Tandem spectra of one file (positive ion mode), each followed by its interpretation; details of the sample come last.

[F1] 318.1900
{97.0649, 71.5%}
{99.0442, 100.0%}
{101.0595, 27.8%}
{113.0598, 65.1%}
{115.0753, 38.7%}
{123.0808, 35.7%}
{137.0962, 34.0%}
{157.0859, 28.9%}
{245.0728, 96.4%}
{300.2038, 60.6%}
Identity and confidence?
Ion formula probably C15H28NO6+. This spectrum alone may not be enough to confirm it. Observed at 302 s.
Fragment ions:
- 97.0649 = C6H9O+
- 99.0442 = C5H7O2+
- 101.0595 = C5H9O2+
- 113.0598 = C6H9O2+
- 115.0753 = C6H11O2+
- 123.0808 = C8H11O+
- 137.0962 = C9H13O+
- 157.0859 = C8H13O3+

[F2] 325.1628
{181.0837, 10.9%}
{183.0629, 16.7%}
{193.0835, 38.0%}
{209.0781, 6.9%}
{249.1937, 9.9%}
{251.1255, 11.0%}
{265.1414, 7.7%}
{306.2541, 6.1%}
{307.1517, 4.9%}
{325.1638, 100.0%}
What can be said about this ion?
C15H26NaO6+; most likely C15H26O6 as [M+Na]+. No structure assigned. Observed at 304 s.
Fragment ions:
- 181.0837 = C8H14NaO3+
- 183.0629 = C7H12NaO4+
- 193.0835 = C9H14NaO3+
- 209.0781 = C9H14NaO4+
- 251.1255 = C12H20NaO4+
- 265.1414 = C13H22NaO4+
- 307.1517 = C15H24NaO5+
- 325.1638 = C15H26NaO6+ (precursor)

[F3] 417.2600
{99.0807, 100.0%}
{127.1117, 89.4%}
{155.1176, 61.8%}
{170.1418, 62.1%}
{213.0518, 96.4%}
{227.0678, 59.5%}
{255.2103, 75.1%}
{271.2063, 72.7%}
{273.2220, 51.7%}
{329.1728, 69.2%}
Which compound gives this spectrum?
No confident formula. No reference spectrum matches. Observed at 306 s.

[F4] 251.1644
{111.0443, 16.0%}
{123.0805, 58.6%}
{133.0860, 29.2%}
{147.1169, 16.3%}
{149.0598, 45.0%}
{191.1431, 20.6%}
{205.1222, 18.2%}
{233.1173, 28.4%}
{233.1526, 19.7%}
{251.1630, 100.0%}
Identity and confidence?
C15H23O3+; most likely C15H22O3 as [M+H]+. No structure assigned. Observed at 309 s.
Fragment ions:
- 111.0443 = C6H7O2+
- 123.0805 = C8H11O+
- 147.1169 = C11H15+
- 149.0598 = C9H9O2+
- 191.1431 = C13H19O+
- 205.1222 = C13H17O2+
- 233.1526 = C15H21O2+
- 251.1630 = C15H23O3+ (precursor)

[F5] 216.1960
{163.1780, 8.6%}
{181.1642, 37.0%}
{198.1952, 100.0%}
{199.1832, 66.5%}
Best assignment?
Ion formula C12H26NO2+; adduct and structure open. A better scan would help confirm this. Some main peaks are unassigned, so the spectrum may be mixed. Observed at 310 s.

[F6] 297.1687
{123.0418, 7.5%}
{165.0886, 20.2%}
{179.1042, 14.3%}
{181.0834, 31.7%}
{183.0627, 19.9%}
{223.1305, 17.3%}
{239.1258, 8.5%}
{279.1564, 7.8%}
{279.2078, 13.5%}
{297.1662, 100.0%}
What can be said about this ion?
No confident formula. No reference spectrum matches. Observed at 311 s.

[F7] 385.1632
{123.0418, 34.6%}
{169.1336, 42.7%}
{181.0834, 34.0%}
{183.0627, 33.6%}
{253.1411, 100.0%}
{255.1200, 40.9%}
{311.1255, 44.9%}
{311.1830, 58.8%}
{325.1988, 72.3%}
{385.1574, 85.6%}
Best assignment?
No confident formula. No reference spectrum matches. Observed at 315 s.

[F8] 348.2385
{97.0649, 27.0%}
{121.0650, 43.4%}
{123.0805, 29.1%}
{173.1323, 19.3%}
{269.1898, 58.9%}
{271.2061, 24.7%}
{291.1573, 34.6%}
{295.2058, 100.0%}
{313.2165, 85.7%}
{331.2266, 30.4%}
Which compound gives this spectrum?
Low-mass fragments fit 173.1323 C13H17+. No confident formula. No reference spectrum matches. Observed at 321 s.

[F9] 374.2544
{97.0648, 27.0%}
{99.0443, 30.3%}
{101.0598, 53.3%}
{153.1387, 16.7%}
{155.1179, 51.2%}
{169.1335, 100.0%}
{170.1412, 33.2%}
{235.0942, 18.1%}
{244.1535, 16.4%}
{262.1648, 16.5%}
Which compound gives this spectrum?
Low-mass fragments fit 153.1387 C9H17N2+. Formula candidates: C20H32N5O2+ (score 0.12, explains 85%). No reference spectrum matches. Observed at 322 s.

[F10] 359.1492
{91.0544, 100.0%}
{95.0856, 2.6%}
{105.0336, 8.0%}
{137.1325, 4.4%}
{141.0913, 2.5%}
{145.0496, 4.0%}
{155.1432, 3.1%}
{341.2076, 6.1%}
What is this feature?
C20H23O6+; most likely C20H22O6 as [M+H]+. No structure assigned. Observed at 323 s.
Fragment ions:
- 91.0544 = C7H7+
- 105.0336 = C7H5O+
- 137.1325 = C10H17+
- 145.0496 = C6H9O4+

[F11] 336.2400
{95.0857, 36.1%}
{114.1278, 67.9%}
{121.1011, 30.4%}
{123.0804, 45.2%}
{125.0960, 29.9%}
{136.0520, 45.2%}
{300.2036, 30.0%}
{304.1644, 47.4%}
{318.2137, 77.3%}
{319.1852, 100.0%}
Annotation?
Low-mass fragments fit 121.1011 C9H13+, 114.1278 C7H16N+, 95.0857 C7H11+. No confident formula. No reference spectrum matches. Observed at 325 s.

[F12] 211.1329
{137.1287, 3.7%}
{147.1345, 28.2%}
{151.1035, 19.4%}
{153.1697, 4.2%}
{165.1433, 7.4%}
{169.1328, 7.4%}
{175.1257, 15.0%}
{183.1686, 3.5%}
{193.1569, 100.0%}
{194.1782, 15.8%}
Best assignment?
Ion formula C12H19O3+; adduct and structure open. A better scan would help confirm this. Some main peaks are unassigned, so the spectrum may be mixed. Observed at 327 s.

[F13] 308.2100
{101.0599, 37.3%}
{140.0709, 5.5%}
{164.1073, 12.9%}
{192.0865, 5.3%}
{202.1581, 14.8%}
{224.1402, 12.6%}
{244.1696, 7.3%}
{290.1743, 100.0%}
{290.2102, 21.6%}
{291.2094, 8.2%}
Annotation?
Formula candidates: C13H31N3O3P+ (score 0.16, explains 73%). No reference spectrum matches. Observed at 329 s.

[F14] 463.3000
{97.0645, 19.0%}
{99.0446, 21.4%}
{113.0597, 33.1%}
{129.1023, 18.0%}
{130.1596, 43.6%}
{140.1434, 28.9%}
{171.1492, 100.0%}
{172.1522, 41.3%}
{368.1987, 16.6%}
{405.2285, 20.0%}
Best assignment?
Low-mass fragments fit 140.1434 C9H18N+, 130.1596 C8H20N+. No confident formula. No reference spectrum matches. Observed at 330 s.

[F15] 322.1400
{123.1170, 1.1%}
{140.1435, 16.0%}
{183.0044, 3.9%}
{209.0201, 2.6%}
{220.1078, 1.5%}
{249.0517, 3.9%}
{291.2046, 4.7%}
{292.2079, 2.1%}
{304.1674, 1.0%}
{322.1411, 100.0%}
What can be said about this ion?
Formula candidates: C15H20N3O5+ (score 0.61, explains 70%). Top candidate: [M+H]+ of C15H19N3O5. Under C15H20N3O5+: fragments: 249.0517 C11H9N2O5+, 220.1078 C11H14N3O2+, 209.0201 C8H5N2O5+, 123.1170 C9H15+. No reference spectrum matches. Observed at 335 s.

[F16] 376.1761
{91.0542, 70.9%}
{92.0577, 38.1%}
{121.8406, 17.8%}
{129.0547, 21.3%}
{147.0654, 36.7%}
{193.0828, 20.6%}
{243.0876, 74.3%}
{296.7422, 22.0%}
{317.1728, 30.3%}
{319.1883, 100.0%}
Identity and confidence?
Ion formula probably C20H26NO6+. A better scan would help confirm this. Observed at 339 s.
Possible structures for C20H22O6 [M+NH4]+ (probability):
- 0.08 OCC(O)C1OC(c2ccccc2)OC2COC(c3ccccc3)OC21
- 0.05 OC1COC(c2ccccc2)OC1C(O)C1COC(c2ccccc2)O1
- 0.05 OCC1OC(c2ccccc2)OC2C(CO)OC(c3ccccc3)OC12
- 0.05 OC(C1COC(c2ccccc2)O1)C(O)C1COC(c2ccccc2)O1
- 0.03 OC1COC(c2ccccc2)OC(C2COC(c3ccccc3)O2)C1O
- 0.74 not listed
Fragment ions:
- 91.0542 = C7H7+
- 129.0547 = C6H9O3+
- 147.0654 = C6H11O4+
- 243.0876 = C11H15O6+
- 317.1728 = C19H25O4+

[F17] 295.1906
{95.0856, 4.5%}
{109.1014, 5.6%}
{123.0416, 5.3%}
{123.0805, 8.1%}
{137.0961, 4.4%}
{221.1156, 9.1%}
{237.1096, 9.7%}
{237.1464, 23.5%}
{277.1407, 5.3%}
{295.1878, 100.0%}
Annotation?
Low-mass fragments fit 109.1014 C8H13+, 95.0856 C7H11+. No confident formula. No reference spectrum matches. Observed at 343 s.

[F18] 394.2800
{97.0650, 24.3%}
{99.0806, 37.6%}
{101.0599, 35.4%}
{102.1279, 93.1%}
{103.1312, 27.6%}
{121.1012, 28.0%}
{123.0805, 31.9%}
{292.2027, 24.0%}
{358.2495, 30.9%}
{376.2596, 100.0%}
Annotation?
Low-mass fragments fit 121.1012 C9H13+, 102.1279 C6H16N+. No confident formula. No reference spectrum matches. Observed at 343 s.

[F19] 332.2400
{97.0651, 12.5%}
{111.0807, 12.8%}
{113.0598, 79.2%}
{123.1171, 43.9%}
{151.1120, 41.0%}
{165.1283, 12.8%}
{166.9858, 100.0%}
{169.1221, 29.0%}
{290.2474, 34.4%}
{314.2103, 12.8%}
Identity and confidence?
Low-mass fragments fit 123.1171 C9H15+. No confident formula. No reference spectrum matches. Observed at 347 s.

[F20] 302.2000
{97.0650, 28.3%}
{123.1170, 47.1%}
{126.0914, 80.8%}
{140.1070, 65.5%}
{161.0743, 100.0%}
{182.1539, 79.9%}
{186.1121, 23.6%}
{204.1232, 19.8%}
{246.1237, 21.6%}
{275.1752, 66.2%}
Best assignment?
Low-mass fragments fit 123.1170 C9H15+. No confident formula. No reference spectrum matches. Observed at 353 s.

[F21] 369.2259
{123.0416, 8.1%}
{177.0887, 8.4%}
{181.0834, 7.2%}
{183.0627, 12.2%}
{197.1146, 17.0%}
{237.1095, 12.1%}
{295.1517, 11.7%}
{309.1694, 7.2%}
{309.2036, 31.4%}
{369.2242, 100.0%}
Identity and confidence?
Losses from the precursor: C2H4O2 to 309.2036. Formula candidates: C18H34NaO6+ (score 0.12, explains 95%). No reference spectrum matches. Observed at 354 s.

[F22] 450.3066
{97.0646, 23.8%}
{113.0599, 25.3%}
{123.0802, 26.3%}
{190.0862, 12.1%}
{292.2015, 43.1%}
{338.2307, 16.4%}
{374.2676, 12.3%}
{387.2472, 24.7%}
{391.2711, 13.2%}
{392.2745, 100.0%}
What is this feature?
No confident formula. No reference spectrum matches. Observed at 357 s.

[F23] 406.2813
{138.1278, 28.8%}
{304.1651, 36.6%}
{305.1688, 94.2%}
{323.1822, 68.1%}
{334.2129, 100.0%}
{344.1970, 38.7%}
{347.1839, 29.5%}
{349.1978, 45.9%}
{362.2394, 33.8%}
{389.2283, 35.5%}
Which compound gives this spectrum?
Low-mass fragments fit 138.1278 C9H16N+. No confident formula. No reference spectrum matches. Observed at 359 s.

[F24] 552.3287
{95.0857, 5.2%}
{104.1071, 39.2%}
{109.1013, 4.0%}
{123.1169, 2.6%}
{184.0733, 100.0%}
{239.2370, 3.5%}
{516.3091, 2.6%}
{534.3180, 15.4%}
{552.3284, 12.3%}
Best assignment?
Tentatively the lipid LPC 18:2;O2 (C26H50NO9P, [M+H]+). Observed at 363 s.
Fragment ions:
- 95.0857 = C7H11+
- 104.1071 = C5H14NO+
- 109.1013 = C8H13+
- 184.0733 = C5H15NO4P+
- 534.3180 = C26H49NO8P+
- 552.3284 = C26H51NO9P+ (precursor)

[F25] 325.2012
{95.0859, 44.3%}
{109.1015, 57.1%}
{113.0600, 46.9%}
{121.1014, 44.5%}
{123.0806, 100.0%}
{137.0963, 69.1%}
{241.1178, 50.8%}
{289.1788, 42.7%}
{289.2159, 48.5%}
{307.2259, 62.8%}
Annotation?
Low-mass fragments fit 121.1014 C9H13+, 109.1015 C8H13+, 95.0859 C7H11+. No confident formula. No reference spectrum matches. Observed at 368 s.

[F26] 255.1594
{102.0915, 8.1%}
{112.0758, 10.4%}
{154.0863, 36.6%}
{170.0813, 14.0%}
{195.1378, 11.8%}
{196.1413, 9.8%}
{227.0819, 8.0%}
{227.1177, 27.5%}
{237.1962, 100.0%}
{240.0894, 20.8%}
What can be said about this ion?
Ion formula probably C14H23O4+. Another ion of the same compound would help confirm this. Observed at 369 s.

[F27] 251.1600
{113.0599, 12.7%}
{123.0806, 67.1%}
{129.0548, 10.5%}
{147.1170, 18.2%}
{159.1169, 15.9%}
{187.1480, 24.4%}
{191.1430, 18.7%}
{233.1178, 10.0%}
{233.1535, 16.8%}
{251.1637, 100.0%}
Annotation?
No confident formula. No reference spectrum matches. Observed at 372 s.

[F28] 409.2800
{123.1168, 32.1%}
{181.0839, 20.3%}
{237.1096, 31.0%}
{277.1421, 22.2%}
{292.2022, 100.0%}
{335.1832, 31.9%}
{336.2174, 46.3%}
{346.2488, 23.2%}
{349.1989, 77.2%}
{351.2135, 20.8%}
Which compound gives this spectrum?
Low-mass fragments fit 123.1168 C9H15+. Formula candidates: C21H37N4O4+ (score 0.16, explains 85%). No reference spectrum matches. Observed at 373 s.

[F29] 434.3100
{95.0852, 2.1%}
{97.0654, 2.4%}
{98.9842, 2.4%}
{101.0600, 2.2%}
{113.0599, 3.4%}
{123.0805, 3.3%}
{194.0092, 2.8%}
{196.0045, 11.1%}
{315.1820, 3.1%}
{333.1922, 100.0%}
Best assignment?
Ion formula probably C22H44NO7+. Observed at 375 s.
Fragment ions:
- 333.1922 = C16H29O7+

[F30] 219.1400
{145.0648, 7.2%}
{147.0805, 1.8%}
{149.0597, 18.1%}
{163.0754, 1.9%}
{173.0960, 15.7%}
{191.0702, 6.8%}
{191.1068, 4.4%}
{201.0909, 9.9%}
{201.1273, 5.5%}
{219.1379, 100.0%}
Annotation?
C14H19O2+; most likely C14H18O2 as [M+H]+. No structure assigned. Observed at 376 s.
Fragment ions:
- 145.0648 = C10H9O+
- 147.0805 = C10H11O+
- 149.0597 = C9H9O2+
- 163.0754 = C10H11O2+
- 173.0960 = C12H13O+
- 191.1068 = C12H15O2+
- 201.1273 = C14H17O+
- 219.1379 = C14H19O2+ (precursor)

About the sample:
Sample origin: Mus musculus; MERS coronavirus
Mass spectrometer: LTQ Orbitrap Velos
Study design: Lipidomics of lungs from hDPP4 transgenic mice infected with mouse-adapted icMERS-CoV at two doses, compared with mock-infected controls, sampled on days 2, 4 and 7. The study is part of a multi-omics compendium of host responses to viral infection.
Sample metadata: dose: 5x10^6 pfu; method: lipidomics LC-MS/MS positive mode, LTQ Orbitrap Velos, HSS T3; time: day 7; strain: C57BL/6J-hDPP4; treatment: icMERS-CoV MA1 infection, 5x10^6 pfu; material: lung
Title: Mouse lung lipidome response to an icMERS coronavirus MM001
